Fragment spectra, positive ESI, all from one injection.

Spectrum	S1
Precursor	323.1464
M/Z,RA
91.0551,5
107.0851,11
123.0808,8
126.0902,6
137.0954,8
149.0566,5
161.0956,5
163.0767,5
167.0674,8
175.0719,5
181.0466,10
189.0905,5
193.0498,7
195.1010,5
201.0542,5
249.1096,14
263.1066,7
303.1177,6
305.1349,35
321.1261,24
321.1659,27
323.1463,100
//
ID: Tentative composition C15H24NaO6+. Estimated probability 0.86. tR 230 s.
Peak formulas, by exact mass: m/z 91.0551 C7H7+ | m/z 107.0851 C8H11+ | m/z 123.0808 C8H11O+ | m/z 137.0954 C9H13O+ | m/z 149.0566 C7H10NaO2+ | m/z 161.0956 C11H13O+ | m/z 167.0674 C7H12NaO3+ | m/z 175.0719 C9H12NaO2+ | m/z 181.0466 C7H10NaO4+ | m/z 189.0905 C12H13O2+ | m/z 195.1010 C11H15O3+ | m/z 249.1096 C12H18NaO4+ (C3H6O2 lost) | m/z 305.1349 C15H22NaO5+ (H2O lost) | m/z 323.1463 C15H24NaO6+ (precursor)

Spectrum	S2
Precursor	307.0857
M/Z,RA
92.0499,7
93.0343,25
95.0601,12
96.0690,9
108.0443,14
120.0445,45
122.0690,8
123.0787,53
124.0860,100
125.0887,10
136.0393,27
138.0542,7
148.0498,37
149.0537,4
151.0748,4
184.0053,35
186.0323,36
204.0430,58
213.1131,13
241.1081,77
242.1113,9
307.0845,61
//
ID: [M+H]+ of C13H14N4O3S, probably Cc1cc(C)nc(NS(=O)(=O)c2ccc(NC=O)cc2)n1. Class: Benzene and substituted derivatives. Estimated probability 0.72. tR 196 s.
Peak formulas, by exact mass: m/z 92.0499 C6H6N+ | m/z 93.0343 C6H5O+ | m/z 95.0601 C5H7N2+ | m/z 108.0443 C6H6NO+ | m/z 120.0445 C7H6NO+ (*c1ccc(NC=O)cc1) | m/z 123.0787 C6H9N3+• | m/z 124.0860 C6H10N3+ (*Nc1nc(C)cc(C)n1) | m/z 136.0393 C7H6NO2+ | m/z 138.0542 C7H8NO2+ | m/z 148.0498 C7H6N3O+ | m/z 151.0748 C9H11O2+ | m/z 184.0053 C7H6NO3S+ (*S(=O)(=O)c1ccc(NC=O)cc1) | m/z 186.0323 C6H8N3O2S+ (*S(=O)(=O)Nc1nc(C)cc(C)n1) | m/z 213.1131 C12H13N4+ (CH2O3S lost) | m/z 241.1081 C13H13N4O+ (H2O2S lost) | m/z 307.0845 C13H15N4O3S+ (precursor)
Possible structures for C13H14N4O3S [M+H]+ (probability): 72% Cc1cc(C)nc(NS(=O)(=O)c2ccc(NC=O)cc2)n1 | 28% something else

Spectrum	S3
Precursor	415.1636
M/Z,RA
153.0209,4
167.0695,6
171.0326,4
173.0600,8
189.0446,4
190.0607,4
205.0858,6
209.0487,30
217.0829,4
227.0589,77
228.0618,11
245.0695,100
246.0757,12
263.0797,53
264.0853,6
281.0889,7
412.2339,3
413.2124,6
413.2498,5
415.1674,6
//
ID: Formula candidates: C17H27N4O6S+ 0.25. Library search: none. tR 248 s.

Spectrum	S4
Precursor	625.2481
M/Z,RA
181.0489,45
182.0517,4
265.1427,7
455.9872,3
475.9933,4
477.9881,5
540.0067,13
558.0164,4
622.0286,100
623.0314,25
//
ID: Tentative composition C30H41O14+. Much of the strong signal is not assigned to this ion. tR 261 s.

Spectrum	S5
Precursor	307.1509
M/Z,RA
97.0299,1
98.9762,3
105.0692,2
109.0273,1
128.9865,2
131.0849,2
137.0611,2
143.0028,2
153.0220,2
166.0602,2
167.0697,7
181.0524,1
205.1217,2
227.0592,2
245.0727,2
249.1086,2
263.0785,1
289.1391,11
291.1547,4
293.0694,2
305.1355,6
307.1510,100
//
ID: Tentative composition C15H24NaO5+. tR 245 s.

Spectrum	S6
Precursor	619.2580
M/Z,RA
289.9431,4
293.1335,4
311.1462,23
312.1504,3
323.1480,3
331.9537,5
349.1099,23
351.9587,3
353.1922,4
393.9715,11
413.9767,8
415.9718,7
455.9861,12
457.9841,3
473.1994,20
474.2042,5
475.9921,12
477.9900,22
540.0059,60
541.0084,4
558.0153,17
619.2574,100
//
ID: Tentative composition C26H44NaO15+. tR 228 s.

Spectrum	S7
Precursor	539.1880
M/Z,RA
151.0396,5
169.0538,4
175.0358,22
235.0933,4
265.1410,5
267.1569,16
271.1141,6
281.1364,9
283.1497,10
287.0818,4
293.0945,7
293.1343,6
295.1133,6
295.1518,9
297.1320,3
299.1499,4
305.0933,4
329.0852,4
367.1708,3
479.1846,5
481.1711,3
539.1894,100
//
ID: Tentative composition C27H32NaO10+. Estimated probability 0.51. tR 214 s.
Peak formulas, by exact mass: m/z 151.0396 C8H7O3+ | m/z 175.0358 C8H8NaO3+ | m/z 235.0933 C11H16NaO4+ | m/z 265.1410 C13H22NaO4+ | m/z 267.1569 C13H24NaO4+ | m/z 271.1141 C11H20NaO6+ | m/z 281.1364 C13H22NaO5+ | m/z 295.1518 C14H24NaO5+ | m/z 297.1320 C15H21O6+ | m/z 299.1499 C15H23O6+ | m/z 539.1894 C27H32NaO10+ (precursor)

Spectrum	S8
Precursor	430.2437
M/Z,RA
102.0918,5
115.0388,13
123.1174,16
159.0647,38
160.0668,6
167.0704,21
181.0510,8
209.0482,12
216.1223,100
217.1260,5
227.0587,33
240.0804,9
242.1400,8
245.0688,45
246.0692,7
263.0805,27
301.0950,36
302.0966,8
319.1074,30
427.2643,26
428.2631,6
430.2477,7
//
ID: [M+H]+ of C21H35NO8; a weak lead is COC(=O)CCC(=O)OCCN1C(C)(C)CC(OC(=O)CCC(=O)OC)CC1(C)C or something close to it. tR 241 s.

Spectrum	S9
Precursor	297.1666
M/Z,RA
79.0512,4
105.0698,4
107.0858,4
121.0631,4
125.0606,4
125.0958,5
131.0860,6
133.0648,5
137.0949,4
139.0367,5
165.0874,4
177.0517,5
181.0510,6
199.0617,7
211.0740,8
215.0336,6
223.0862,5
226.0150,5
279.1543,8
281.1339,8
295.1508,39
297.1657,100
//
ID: By mass alone: 131.0860 C10H11+, 125.0958 C8H13O+, 107.0858 C8H11+, 105.0698 C8H9+. Formula candidates: C14H26NaO5+ 0.19. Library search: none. tR 219 s.

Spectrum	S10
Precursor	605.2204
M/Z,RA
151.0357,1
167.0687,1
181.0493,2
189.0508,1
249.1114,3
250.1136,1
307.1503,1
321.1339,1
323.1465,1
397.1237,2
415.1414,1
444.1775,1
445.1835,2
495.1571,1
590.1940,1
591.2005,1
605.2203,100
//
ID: Likely Lyoniresinol 9'-glucoside, COc1cc(C2c3c(cc(OC)c(O)c3OC)CC(CO)C2COC2OC(CO)C(O)C(O)C2O)cc(OC)c1O or a close isomer (C28H38O13, [M+Na]+). Class: Lignan glycosides. Estimated probability 0.71. tR 223 s.
Peak formulas, by exact mass: m/z 151.0357 C6H8NaO3+ | m/z 167.0687 C7H12NaO3+ | m/z 181.0493 C9H9O4+ | m/z 249.1114 C14H17O4+ | m/z 307.1503 C15H24NaO5+ | m/z 321.1339 C17H21O6+ | m/z 323.1465 C15H24NaO6+ | m/z 415.1414 C13H28NaO13+ | m/z 444.1775 C24H28O8+• | m/z 605.2203 C28H38NaO13+ (precursor)
Possible structures for C28H38O13 [M+Na]+ (probability): 71% Lyoniresinol 9'-glucoside, COc1cc(C2c3c(cc(OC)c(O)c3OC)CC(CO)C2COC2OC(CO)C(O)C(O)C2O)cc(OC)c1O | 9% Lyoniresinol 9-glucoside, COc1cc(C2c3c(cc(OC)c(O)c3OC)CC(COC3OC(CO)C(O)C(O)C3O)C2CO)cc(OC)c1O | 20% something else

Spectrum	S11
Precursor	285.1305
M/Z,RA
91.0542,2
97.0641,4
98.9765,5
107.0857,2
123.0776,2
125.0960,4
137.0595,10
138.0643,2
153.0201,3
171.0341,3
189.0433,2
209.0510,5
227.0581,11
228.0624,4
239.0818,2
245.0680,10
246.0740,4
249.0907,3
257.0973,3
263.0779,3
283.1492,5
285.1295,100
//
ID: Composition C12H22NaO6+; not identified further. Another ion of the same compound would help confirm this. tR 240 s.

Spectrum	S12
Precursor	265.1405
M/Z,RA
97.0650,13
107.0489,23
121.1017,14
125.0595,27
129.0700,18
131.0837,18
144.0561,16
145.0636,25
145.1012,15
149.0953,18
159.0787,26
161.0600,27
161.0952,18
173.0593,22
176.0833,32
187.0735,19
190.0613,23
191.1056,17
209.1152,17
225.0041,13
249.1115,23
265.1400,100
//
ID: C13H22NaO4+; most likely C13H22O4 as [M+Na]+. No structure assigned. A better scan would help confirm this. Estimated probability 0.72. tR 249 s.
Peak formulas, by exact mass: m/z 97.0650 C6H9O+ | m/z 107.0489 C7H7O+ | m/z 121.1017 C9H13+ | m/z 125.0595 C7H9O2+ | m/z 129.0700 C10H9+ | m/z 145.1012 C11H13+ | m/z 149.0953 C10H13O+ | m/z 159.0787 C9H12NaO+ | m/z 161.0952 C11H13O+ | m/z 191.1056 C12H15O2+ (CH7NaO2 lost) | m/z 209.1152 C10H18NaO3+ (C3H4O lost) | m/z 265.1400 C13H22NaO4+ (precursor)

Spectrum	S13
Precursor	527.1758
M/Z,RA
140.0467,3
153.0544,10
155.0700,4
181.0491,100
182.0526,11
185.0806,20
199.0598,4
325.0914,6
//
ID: [M+H]+ of C24H30O13; a weak lead is COc1cc(C(=O)OCC2OC(Oc3cc(OC)c(OC)c(OC)c3)C(O)C(O)C2O)cc(OC)c1O or something close to it. Class: Tannins. Estimated probability 0.53. tR 258 s.
Peak formulas, by exact mass: m/z 153.0544 C8H9O3+ | m/z 181.0491 C9H9O4+ | m/z 185.0806 C9H13O4+ | m/z 199.0598 C9H11O5+ | m/z 325.0914 C15H17O8+
Possible structures for C24H30O13 [M+H]+ (probability): 12% COc1cc(C(=O)OCC2OC(Oc3cc(OC)c(OC)c(OC)c3)C(O)C(O)C2O)cc(OC)c1O | 4% COc1cc(OC)c(OC2OC(COC(=O)c3cc(OC)c(O)c(OC)c3)C(O)C(O)C2O)c(OC)c1 (in silico) | 84% something else

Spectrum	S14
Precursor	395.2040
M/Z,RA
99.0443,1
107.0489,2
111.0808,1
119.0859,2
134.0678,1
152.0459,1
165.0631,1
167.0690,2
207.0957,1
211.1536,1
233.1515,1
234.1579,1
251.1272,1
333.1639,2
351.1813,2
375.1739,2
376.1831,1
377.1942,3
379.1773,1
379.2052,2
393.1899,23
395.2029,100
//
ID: Tentative composition C19H32NaO7+. tR 249 s.

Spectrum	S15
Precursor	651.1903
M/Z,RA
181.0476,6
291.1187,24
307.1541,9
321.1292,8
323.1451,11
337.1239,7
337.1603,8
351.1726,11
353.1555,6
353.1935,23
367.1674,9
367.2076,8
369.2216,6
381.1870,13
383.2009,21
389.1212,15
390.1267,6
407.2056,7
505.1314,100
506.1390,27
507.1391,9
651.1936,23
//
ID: C28H36NaO16+; most likely C28H36O16 as [M+Na]+. No structure assigned. Class: Tannins. A better scan would help confirm this. Estimated probability 0.89. tR 226 s.
Peak formulas, by exact mass: m/z 181.0476 C7H10NaO4+ | m/z 307.1541 C17H23O5+ | m/z 323.1451 C15H24NaO6+ | m/z 353.1555 C16H26NaO7+ | m/z 353.1935 C17H30NaO6+ | m/z 367.1674 C26H23O2+ | m/z 381.1870 C18H30NaO7+ | m/z 407.2056 C22H31O7+ | m/z 505.1314 C22H26NaO12+ | m/z 506.1390 C22H27NaO12+• | m/z 651.1936 C28H36NaO16+ (precursor)
Possible structures for C28H36O16 [M+Na]+ (probability): 7% COc1cc(OC2OC(COC(=O)c3cc(OC)c(OC4OC(C)C(O)C(O)C4O)c(OC)c3)C(O)C(O)C2O)ccc1O | 4% COc1cc(OC2OC(COC(=O)c3cc(OC)c(O)c(OC)c3)C(O)C(O)C2O)ccc1OC1OC(C)C(O)C(O)C1O (in silico) | 3% COc1cc(O)ccc1OC1OC(COC(=O)c2cc(OC)c(OC3OC(C)C(O)C(O)C3O)c(OC)c2)C(O)C(O)C1O (in silico) | 86% something else

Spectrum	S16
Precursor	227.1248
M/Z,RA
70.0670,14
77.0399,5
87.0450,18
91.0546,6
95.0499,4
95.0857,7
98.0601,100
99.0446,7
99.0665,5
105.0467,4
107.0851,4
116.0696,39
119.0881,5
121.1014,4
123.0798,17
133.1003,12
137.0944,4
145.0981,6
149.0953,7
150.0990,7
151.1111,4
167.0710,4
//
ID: By mass alone: 99.0665 C3H7N4+. Formula candidates: C8H15N6O2+ 0.17. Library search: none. tR 224 s.

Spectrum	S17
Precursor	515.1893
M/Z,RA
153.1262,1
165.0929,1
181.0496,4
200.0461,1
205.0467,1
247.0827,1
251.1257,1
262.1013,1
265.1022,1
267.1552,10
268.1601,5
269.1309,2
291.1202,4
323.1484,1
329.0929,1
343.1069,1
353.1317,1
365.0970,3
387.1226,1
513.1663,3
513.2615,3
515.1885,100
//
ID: Tentative composition C25H32NaO10+. A better scan would help confirm this. tR 227 s.

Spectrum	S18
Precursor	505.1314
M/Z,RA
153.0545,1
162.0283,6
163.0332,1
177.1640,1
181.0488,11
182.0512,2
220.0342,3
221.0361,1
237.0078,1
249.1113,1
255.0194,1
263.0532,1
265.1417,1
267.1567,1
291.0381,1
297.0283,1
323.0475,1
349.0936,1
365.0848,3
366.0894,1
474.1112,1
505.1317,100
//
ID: [M+Na]+ of C22H26O12; a weak lead is 4-Hydroxy-2-methoxyphenol 1-O-(6-O-syringoyl)glucoside, COc1cc(O)ccc1OC1OC(COC(=O)c2cc(OC)c(O)c(OC)c2)C(O)C(O)C1O or something close to it. Class: Tannins. Estimated probability 0.52. tR 232 s.
Peak formulas, by exact mass: m/z 153.0545 C8H9O3+ | m/z 162.0283 C7H7NaO3+• | m/z 177.1640 C13H21+ | m/z 181.0488 C9H9O4+ | m/z 220.0342 C9H9NaO5+• | m/z 237.0078 C3H9O12+ | m/z 249.1113 C14H17O4+ | m/z 263.0532 C11H12NaO6+ | m/z 365.0848 C15H18NaO9+ | m/z 505.1317 C22H26NaO12+ (precursor)
Possible structures for C22H26O12 [M+Na]+ (probability): 24% COc1cc(OC2OC(COC(=O)c3cc(OC)c(O)c(OC)c3)C(O)C(O)C2O)ccc1O | 22% 4-Hydroxy-2-methoxyphenol 1-O-(6-O-syringoyl)glucoside, COc1cc(O)ccc1OC1OC(COC(=O)c2cc(OC)c(O)c(OC)c2)C(O)C(O)C1O | 54% something else

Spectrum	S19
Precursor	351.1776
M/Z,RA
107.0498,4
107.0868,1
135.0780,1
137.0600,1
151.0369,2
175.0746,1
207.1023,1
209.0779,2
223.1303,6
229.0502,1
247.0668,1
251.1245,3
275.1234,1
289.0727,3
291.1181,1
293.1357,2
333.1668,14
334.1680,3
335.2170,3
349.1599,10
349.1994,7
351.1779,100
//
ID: Tentative composition C17H28NaO6+. Estimated probability 0.82. tR 255 s.
Peak formulas, by exact mass: m/z 107.0498 C7H7O+ | m/z 135.0780 C7H12NaO+ | m/z 137.0600 C8H9O2+ | m/z 151.0369 C6H8NaO3+ | m/z 175.0746 C11H11O2+ | m/z 207.1023 C12H15O3+ | m/z 209.0779 C9H14NaO4+ | m/z 223.1303 C11H20NaO3+ | m/z 251.1245 C12H20NaO4+ | m/z 293.1357 C14H22NaO5+ (C3H6O lost) | m/z 333.1668 C17H26NaO5+ (H2O lost) | m/z 351.1779 C17H28NaO6+ (precursor)

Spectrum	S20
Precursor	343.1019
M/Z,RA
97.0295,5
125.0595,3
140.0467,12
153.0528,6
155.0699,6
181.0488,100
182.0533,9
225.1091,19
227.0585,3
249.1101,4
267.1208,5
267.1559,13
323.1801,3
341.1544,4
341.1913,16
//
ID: [M+H-H2O]+ of C15H20O10; a weak lead is COc1cc(C(=O)OCC2OC(O)C(O)C(O)C2O)cc(OC)c1O or something close to it. A better scan would help confirm this. Estimated probability 0.51. tR 234 s.
Peak formulas, by exact mass: m/z 140.0467 C7H8O3+• | m/z 155.0699 C8H11O3+ | m/z 181.0488 C9H9O4+
Possible structures for C15H20O10 [M+H-H2O]+ (probability): 34% COc1cc(C(=O)OCC2OC(O)C(O)C(O)C2O)cc(OC)c1O | 5% Benzoic acid + 1O, 2MeO, O-Hex, COc1cc(C(=O)OC2OC(CO)C(O)C(O)C2O)cc(OC)c1O | 61% something else

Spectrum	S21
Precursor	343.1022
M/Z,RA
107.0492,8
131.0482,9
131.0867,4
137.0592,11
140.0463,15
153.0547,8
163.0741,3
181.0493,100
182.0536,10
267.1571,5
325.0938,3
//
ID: [M+H-H2O]+ of C15H20O10; a weak lead is COc1cc(C(=O)OCC2OC(O)C(O)C(O)C2O)cc(OC)c1O or something close to it. Estimated probability 0.50. tR 258 s.
Peak formulas, by exact mass: m/z 107.0492 C7H7O+ | m/z 131.0482 C9H7O+ | m/z 137.0592 C8H9O2+ | m/z 140.0463 C7H8O3+• | m/z 153.0547 C8H9O3+ | m/z 181.0493 C9H9O4+
Possible structures (probability): 43% COc1cc(C(=O)OCC2OC(O)C(O)C(O)C2O)cc(OC)c1O as [M+H-H2O]+ | 6% Benzoic acid + 1O, 2MeO, O-Hex, COc1cc(C(=O)OC2OC(CO)C(O)C(O)C2O)cc(OC)c1O as [M+H-H2O]+ | 5% COc1cc(C(=O)OC2C(O)OC(CO)C(O)C2O)cc(OC)c1O as [M+H-H2O]+ | 5% COc1cc(C(=O)OC2C(O)C(O)OC(CO)C2O)cc(OC)c1O as [M+H-H2O]+ (in silico) | 3% COc1cc2cc(OC)c1OC1OC(COC2=O)C(O)C(O)C1O as [M+H]+ | 38% something else

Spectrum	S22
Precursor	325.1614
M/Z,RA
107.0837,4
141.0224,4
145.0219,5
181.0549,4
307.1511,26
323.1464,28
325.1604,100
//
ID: Tentative composition C15H26NaO6+. tR 199 s.

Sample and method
Organism: Homo sapiens
Instrument: maXis
Preparation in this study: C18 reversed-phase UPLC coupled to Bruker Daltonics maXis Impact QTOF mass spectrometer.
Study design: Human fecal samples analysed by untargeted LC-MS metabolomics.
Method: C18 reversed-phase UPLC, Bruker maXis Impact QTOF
Material: feces
Data set: ONR - Human- QTOF
